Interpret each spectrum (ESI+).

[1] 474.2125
strong (>30%): 100.1129 [C6H14N+] 107.0498 [C7H7O+] 151.0392 [C8H7O3+] 376.2596
medium (5-30%): 73.0659 [C4H9O+] 83.0865 [C6H11+] 89.0605 [C4H9O2+] 101.0602 [C5H9O2+] 105.0706 [C8H9+] 115.0758 [C6H11O2+] 117.0552 [C5H9O3+] 121.0652 [C8H9O+] 127.0759 [C7H11O2+] 133.0868 [C6H13O3+] 135.0810 [C9H11O+] 143.0707 157.1013 [C12H13+] 185.0964 [C13H13O+] 185.1329 [C14H17+] 211.1129 [C15H15O+] 213.1279 [C15H17O+] 237.1278 [C17H17O+] 239.1069 [C16H15O2+] 241.1228 [C16H17O2+] 253.1221 [C17H17O2+] 263.1066 [C18H15O2+] 265.1231 [C18H17O2+] 283.1334 [C18H19O3+ (loss of C7H13NO5)] 311.1277 [C19H19O4+ (loss of C6H13NO4)] 318.1488 [C18H22O5+•] 319.1292 325.1440 [C20H21O4+ (loss of C5H11NO4)] 336.1587 346.1443 [C22H20NO3+ (loss of C3H12O5)] 364.1537 377.2615
ID: Tentative composition C25H32NO8+. This ion alone may not settle the call. Confidence 0.59. Retention 660 s.

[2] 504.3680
strong (>30%): 76.0403 [C2H6NO2+] 105.0706 [C8H9+] 107.0497 [C7H7O+] 130.1595 [C8H20N+] 132.1024 [C6H14NO2+] 319.2420 337.2527 468.3476 [C30H46NO3+ (loss of 2 H2O)]
medium (5-30%): 73.0657 [C4H9O+] 81.0709 [C6H9+] 89.0603 95.0862 [C7H11+] 100.1129 [C6H14N+] 101.0602 [C5H9O2+] 107.0861 [C8H11+] 115.0758 [C6H11O2+] 117.0551 [C5H9O3+] 143.0704 159.1169 [C12H15+] 185.1331 [C14H17+] 199.1493 [C15H19+] 209.1331 [C16H17+] 211.1485 [C16H19+] 213.1637 [C16H21+] 214.1457 [C11H20NO3+] 225.1637 [C17H21+] 227.1432 [C16H19O+] 227.1787 229.1581 320.2458 338.2567 414.3008 [C26H40NO3+ (loss of C4H10O2)] 469.3503 486.3593 [C30H48NO4+ (loss of H2O)] 487.3585 504.3714 [C30H50NO5+ (precursor)]
ID: Tentative composition C30H50NO5+. A better scan would help confirm this. Confidence 0.82. Retention 657 s.

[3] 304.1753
strong (>30%): 105.0705 [C8H9+ (loss of C6H17NO6)] 111.0446 [C6H7O2+ (loss of C8H19NO4)] 129.0552 [C6H9O3+ (loss of C8H17NO3)]
medium (5-30%): 69.0710 [C5H9+] 71.0866 [C5H11+] 73.0658 [C4H9O+] 83.0500 [C5H7O+] 91.0552 [C7H7+] 101.0605 [C5H9O2+] 115.0758 [C6H11O2+ (loss of C8H15NO4)] 117.0550 [C5H9O3+ (loss of C9H17NO3)] 129.0914 [C7H13O2+ (loss of C7H13NO4)] 130.0584 143.0707 157.0864 [C8H13O3+ (loss of C6H13NO3)] 171.0655 [C8H11O4+ (loss of C6H15NO2)] 212.2374
weak (<5%): 55.0553 58.0662 67.0552 [C5H7+] 83.0864 86.0607 87.0448 87.0812 [C5H11O+] 89.0607 [C4H9O2+] 101.0241 106.0740 112.0478 115.0395 133.0866 [C6H13O3+ (loss of C8H13NO3)] 143.1072 147.1017 171.1019 199.0609 217.0712 253.8802
ID: Ion C14H26NO6+, likely [M+NH4]+ of C14H22O6; structure open. Confidence 0.90. Retention 655 s.

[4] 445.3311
strong (>30%): 135.0809 [C9H11O+] 227.0835 355.2632 [C24H35O2+ (loss of C4H10O2)] 431.1695
medium (5-30%): 73.0658 [C4H9O+] 81.0707 [C6H9+] 95.0864 [C7H11+] 100.1130 101.0605 [C5H9O2+] 105.0704 [C8H9+] 107.0862 [C8H11+] 115.0758 [C6H11O2+] 117.0549 [C5H9O3+] 119.0861 [C9H11+] 121.1016 [C9H13+] 127.0759 [C7H11O2+] 132.0577 [C9H8O+•] 145.0501 [C6H9O4+] 145.1016 [C11H13+] 159.1166 [C12H15+] 173.0962 [C12H13O+] 199.1476 213.1634 [C16H21+] 227.1795 [C17H23+] 237.0089 245.1550 [C16H21O2+] 251.1068 261.1119 [C15H17O4+ (loss of C13H28)] 266.1288 319.2427 337.2519 338.2531 356.2662 427.3209 [C28H43O3+ (loss of H2O)] 432.1752 445.3308 [C28H45O4+ (precursor)]
ID: Tentative composition C28H45O4+. Likely class: Steroids and steroid derivatives. Confidence 0.89. Retention 657 s.
Structure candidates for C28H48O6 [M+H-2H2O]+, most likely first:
CCC(O)COC(=O)CCC(C)C1CCC2C3C(O)CC4CC(O)CCC4(C)C3CC(O)C12C: 7%
CC(O)C(C)OC(=O)CCC(C)C1CCC2C3C(O)CC4CC(O)CCC4(C)C3CC(O)C12C: 7%
CCC(CO)OC(=O)CCC(C)C1CCC2C3C(O)CC4CC(O)CCC4(C)C3CC(O)C12C: 5%
something else: 81%

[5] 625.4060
strong (>30%): 319.2424 [C24H31+] 337.2529 [C24H33O+] 355.2632 [C24H35O2+] 412.2848 [C23H40O6+•] 413.2880
medium (5-30%): 71.0864 [C5H11+] 73.0657 [C4H9O+] 76.0402 [C2H6NO2+] 89.0605 101.0602 [C5H9O2+] 115.0757 [C6H11O2+] 117.0550 [C5H9O3+] 135.0814 [C9H11O+] 143.1069 [C8H15O2+] 158.0810 [C7H12NO3+] 173.0964 [C12H13O+] 209.1323 [C16H17+] 213.1635 [C16H21+] 227.0828 [C13H11N2O2+] 227.1431 [C16H19O+] 227.1797 [C17H23+] 320.2457 338.2563 339.2670 [C19H35N2O3+] 356.2662 394.2711 414.2977 466.3312 467.3337 482.3280 [C30H44NO4+ (loss of C3H13NO5)] 484.3442 [C30H46NO4+ (loss of C3H11NO5)] 485.3440 [C22H49N2O9+ (loss of C11H8)] 554.3442 [C30H50O9+•] 572.3551 589.2188 590.3669
ID: Ion C33H57N2O9+, likely [M+NH4]+ of C33H53NO9; structure open. Confidence 0.80. Retention 661 s.
Structure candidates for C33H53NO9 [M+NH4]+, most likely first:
CC(CCC(=O)NCC(=O)O)C1CCC2C3C(O)CC4CC(OC(=O)CCCCCC(=O)O)CCC4(C)C3CC(O)C12C (in silico): 21%
something else: 79%

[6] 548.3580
strong (>30%): 117.0550 [C5H9O3+] 132.0659 [C5H10NO3+] 470.3266 [C29H44NO4+ (loss of C2H6O3)] 471.3302 530.3478 [C31H48NO6+ (loss of H2O)]
medium (5-30%): 95.0863 [C7H11+] 115.0755 [C6H11O2+] 121.0288 [C7H5O2+] 135.0809 [C9H11O+] 135.1173 [C10H15+] 161.1327 [C12H17+] 171.0652 [C8H11O4+] 173.0963 [C12H13O+] 186.0764 [C8H12NO4+] 211.1484 [C16H19+] 213.1636 [C16H21+] 215.1796 [C16H23+] 227.0826 229.0806 229.1595 [C16H21O+] 317.2265 321.2581 [C24H33+] 322.2605 335.2374 337.2511 339.2685 [C24H35O+] 340.2711 353.2466 396.2928 [C26H38NO2+ (loss of C5H12O5)] 488.3378 [C29H46NO5+ (loss of C2H4O2)] 531.3506
weak (<5%): 147.1169 [C11H15+] 159.1167 [C12H15+] 225.1641 [C17H21+] 512.3370 [C31H46NO5+ (loss of 2 H2O)] 548.3561 [C31H50NO7+ (precursor)]
ID: Tentative composition C31H50NO7+. Confidence 0.82. Retention 656 s.

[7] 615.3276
strong (>30%): 134.0970 [C9H12N+]
medium (5-30%): 135.1003 234.1489 [C14H20NO2+] 262.1439 [C15H20NO3+]
weak (<5%): 235.1522 263.1466 337.2519 427.3206 470.2887 526.3522 528.3304 529.3157
ID: Tentative composition C33H47N2O9+. This ion alone may not settle the call. Confidence 0.74. Retention 648 s.

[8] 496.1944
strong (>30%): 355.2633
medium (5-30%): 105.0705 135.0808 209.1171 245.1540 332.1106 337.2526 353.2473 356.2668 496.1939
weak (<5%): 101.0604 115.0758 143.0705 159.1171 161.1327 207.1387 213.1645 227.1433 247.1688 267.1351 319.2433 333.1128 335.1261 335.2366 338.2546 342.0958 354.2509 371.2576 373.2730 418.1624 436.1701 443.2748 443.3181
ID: Composition C25H31NNaO8+; not identified further. A better scan would help confirm this. Some main peaks are unassigned, so the spectrum may be mixed. Retention 661 s.

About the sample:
Sample origin: Fusarium fujikuroi
MS platform: Q Exactive
Sample metadata: treatment: unconditioned medium control; medium: high-nitrogen ICI medium (60 mM NH4NO3); material: culture extract
Dataset: Fusarium
Keywords: Co-Culture 10% ICI 100% ICI
